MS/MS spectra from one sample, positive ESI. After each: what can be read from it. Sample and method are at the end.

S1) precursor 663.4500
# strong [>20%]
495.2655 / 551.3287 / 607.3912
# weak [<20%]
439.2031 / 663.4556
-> [M+H]+ of C42H63O4P, probably Tris(2,4-di-tert-butylphenyl)phosphate, CC(C)(C)c1ccc(OP(=O)(Oc2ccc(C(C)(C)C)cc2C(C)(C)C)Oc2ccc(C(C)(C)C)cc2C(C)(C)C)c(C(C)(C)C)c1. Estimated probability 0.80. Retention 0.0 min.
Peaks: m/z 439.2031 C26H32O4P+; m/z 495.2655 C30H40O4P+; m/z 551.3287 C34H48O4P+; m/z 607.3912 C38H56O4P+; m/z 663.4556 C42H64O4P+ (precursor)
Structure candidates for C42H63O4P [M+H]+, most likely first: Tris(2,4-di-tert-butylphenyl)phosphate, CC(C)(C)c1ccc(OP(=O)(Oc2ccc(C(C)(C)C)cc2C(C)(C)C)Oc2ccc(C(C)(C)C)cc2C(C)(C)C)c(C(C)(C)C)c1 (0.80); tris(3,5-ditert-butylphenyl) phosphate, CC(C)(C)c1cc(OP(=O)(Oc2cc(C(C)(C)C)cc(C(C)(C)C)c2)Oc2cc(C(C)(C)C)cc(C(C)(C)C)c2)cc(C(C)(C)C)c1 (0.04); none of these (0.16)

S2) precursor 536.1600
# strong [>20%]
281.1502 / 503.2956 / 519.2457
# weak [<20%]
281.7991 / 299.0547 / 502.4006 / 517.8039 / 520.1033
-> Best ion formula, uncertain: C26H26F4N3O3S+. This scan alone may not settle the call. Some main peaks are unassigned, so the spectrum may be mixed. Retention 0.1 min.

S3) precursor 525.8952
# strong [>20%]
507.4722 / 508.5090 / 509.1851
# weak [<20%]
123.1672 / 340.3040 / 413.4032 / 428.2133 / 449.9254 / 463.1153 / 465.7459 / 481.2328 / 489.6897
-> Reads as inorganic or metal-containing ion. This scan alone may not settle the call. Estimated probability 0.78. Retention 0.2 min.

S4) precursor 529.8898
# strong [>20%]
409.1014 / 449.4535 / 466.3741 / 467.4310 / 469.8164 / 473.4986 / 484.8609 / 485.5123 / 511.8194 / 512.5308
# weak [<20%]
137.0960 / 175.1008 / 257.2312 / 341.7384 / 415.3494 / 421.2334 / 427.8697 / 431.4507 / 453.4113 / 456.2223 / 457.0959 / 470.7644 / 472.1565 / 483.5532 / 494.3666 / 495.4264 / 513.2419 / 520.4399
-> Reads as inorganic or metal-containing ion. This scan alone may not settle the call. Estimated probability 0.78. Retention 0.3 min.

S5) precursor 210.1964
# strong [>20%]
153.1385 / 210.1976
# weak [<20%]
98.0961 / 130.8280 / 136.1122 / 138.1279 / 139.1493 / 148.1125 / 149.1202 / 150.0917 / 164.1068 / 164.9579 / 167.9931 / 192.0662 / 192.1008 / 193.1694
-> Ion C12H24N3+, likely [M+H]+ of C12H23N3; structure open. This scan alone may not settle the call. Estimated probability 0.78. Retention 0.3 min.
Peaks: m/z 98.0961 C6H12N+; m/z 136.1122 C9H14N+; m/z 138.1279 C9H16N+; m/z 153.1385 C9H17N2+; m/z 193.1694 C12H21N2+; m/z 210.1976 C12H24N3+ (precursor)

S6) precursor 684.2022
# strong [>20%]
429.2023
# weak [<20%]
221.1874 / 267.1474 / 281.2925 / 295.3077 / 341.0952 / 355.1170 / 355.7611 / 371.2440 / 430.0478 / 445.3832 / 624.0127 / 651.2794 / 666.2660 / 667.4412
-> Reads as siloxane background ion. This scan alone may not settle the call. Estimated probability 0.93. Retention 0.4 min.

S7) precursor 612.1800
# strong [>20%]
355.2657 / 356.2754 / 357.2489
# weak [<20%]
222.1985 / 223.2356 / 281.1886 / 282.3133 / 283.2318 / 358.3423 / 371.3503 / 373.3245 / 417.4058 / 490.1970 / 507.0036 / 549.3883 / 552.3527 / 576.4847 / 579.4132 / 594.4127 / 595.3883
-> Reads as siloxane background ion. This scan alone may not settle the call. Estimated probability 0.78. Retention 0.4 min.

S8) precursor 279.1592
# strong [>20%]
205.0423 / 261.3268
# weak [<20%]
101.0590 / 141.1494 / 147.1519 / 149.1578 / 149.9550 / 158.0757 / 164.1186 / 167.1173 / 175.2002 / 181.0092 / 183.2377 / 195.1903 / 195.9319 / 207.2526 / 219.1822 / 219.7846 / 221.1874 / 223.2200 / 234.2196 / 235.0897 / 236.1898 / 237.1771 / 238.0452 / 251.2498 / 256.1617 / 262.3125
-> Composition C16H23O4+; not identified further. This scan alone may not settle the call. Some main peaks are unassigned, so the spectrum may be mixed. Retention 0.5 min.

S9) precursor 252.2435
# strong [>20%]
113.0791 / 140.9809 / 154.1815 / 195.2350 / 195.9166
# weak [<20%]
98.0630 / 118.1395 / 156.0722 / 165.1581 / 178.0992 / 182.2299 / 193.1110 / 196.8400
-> Composition C15H30N3+; not identified further. This scan alone may not settle the call. Some main peaks are unassigned, so the spectrum may be mixed. Retention 0.5 min.

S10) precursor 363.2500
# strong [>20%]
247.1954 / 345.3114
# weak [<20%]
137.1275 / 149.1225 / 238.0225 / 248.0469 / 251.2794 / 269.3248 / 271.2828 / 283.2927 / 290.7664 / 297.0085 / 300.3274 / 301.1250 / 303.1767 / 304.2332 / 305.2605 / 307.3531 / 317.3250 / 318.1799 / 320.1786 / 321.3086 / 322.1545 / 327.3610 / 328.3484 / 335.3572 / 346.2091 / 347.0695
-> Best ion formula, uncertain: C20H36NaO4+. This scan alone may not settle the call. Some main peaks are unassigned, so the spectrum may be mixed. Retention 0.6 min.

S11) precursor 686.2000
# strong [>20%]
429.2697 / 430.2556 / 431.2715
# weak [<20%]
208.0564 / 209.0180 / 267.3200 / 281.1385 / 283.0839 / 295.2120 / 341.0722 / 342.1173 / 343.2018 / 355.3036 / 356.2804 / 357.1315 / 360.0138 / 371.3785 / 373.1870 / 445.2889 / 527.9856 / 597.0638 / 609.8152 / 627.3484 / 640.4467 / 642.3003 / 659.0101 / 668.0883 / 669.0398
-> Reads as siloxane background ion. This scan alone may not settle the call. Estimated probability 0.93. Retention 0.6 min.

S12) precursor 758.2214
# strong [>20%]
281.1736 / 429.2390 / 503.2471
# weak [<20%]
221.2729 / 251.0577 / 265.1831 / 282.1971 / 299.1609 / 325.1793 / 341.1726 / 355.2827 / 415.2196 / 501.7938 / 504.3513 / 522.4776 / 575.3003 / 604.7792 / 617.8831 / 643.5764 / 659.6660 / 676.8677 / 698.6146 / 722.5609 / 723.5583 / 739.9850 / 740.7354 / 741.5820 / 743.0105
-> Reads as siloxane background ion. This scan alone may not settle the call. Estimated probability 0.93. Retention 0.7 min.

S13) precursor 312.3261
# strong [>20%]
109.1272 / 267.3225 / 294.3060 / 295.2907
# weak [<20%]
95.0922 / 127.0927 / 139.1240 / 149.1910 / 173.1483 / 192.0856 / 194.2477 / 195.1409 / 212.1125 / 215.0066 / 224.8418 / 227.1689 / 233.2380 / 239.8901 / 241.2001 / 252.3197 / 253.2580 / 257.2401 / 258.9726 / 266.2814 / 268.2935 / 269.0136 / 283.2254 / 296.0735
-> Best ion formula, uncertain: C20H42NO+. This scan alone may not settle the call. Some main peaks are unassigned, so the spectrum may be mixed. Retention 0.7 min.

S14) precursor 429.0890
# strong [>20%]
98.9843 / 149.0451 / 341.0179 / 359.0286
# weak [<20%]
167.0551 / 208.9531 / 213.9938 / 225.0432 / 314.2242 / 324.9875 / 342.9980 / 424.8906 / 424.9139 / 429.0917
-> Reads as siloxane background ion. Estimated probability 0.95. Retention 0.7 min.

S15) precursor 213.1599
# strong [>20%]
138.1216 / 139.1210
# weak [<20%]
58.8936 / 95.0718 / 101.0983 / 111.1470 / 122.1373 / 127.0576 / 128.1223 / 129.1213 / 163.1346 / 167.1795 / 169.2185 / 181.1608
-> Composition C11H21N2O2+; not identified further. This scan alone may not settle the call. Some main peaks are unassigned, so the spectrum may be mixed. Retention 0.8 min.

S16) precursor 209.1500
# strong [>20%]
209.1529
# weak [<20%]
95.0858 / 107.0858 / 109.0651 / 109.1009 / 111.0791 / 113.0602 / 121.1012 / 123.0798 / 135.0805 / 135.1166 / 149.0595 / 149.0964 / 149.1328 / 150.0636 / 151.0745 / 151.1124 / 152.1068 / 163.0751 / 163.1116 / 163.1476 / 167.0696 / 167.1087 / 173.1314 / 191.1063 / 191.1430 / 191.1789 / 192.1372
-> Not annotated. Retention 0.8 min.

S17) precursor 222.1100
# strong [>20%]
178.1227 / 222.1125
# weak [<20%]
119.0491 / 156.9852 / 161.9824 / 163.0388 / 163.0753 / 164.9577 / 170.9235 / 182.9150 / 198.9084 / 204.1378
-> Ion C12H16NO3+, likely [M+H]+ of C12H15NO3; structure open. Estimated probability 0.87. Retention 0.9 min.
Peaks: m/z 119.0491 C8H7O+; m/z 163.0388 C9H7O3+; m/z 163.0753 C10H11O2+; m/z 178.1227 C11H16NO+; m/z 222.1125 C12H16NO3+ (precursor)

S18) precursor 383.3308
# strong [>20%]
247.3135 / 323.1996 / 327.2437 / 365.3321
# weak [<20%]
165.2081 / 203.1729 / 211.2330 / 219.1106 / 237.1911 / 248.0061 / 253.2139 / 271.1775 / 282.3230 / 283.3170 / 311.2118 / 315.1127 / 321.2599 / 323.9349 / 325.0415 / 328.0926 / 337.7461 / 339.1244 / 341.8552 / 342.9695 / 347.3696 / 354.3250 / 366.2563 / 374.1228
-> Best ion formula, uncertain: C27H43O+. This scan alone may not settle the call. Some main peaks are unassigned, so the spectrum may be mixed. Retention 0.9 min.

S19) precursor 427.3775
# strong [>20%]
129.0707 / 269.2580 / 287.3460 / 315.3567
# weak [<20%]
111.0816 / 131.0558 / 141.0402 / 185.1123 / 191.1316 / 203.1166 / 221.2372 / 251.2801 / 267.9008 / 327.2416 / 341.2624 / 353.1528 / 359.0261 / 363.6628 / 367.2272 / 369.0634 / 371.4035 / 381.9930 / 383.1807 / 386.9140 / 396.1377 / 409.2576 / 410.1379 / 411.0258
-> Best ion formula, uncertain: C26H51O4+. This scan alone may not settle the call. Some main peaks are unassigned, so the spectrum may be mixed. Retention 1.0 min.

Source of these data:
Species: Homo sapiens
Mass spectrometer: LTQ Orbitrap Velos
Preparation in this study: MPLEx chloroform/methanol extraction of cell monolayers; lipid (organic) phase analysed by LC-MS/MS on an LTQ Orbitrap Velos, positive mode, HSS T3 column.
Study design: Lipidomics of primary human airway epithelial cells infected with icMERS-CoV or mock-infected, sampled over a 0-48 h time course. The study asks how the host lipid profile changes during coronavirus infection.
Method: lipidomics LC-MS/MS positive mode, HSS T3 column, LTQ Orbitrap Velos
Treatment: mock infection
Time: 24 h
Material: primary human airway epithelial cells
Data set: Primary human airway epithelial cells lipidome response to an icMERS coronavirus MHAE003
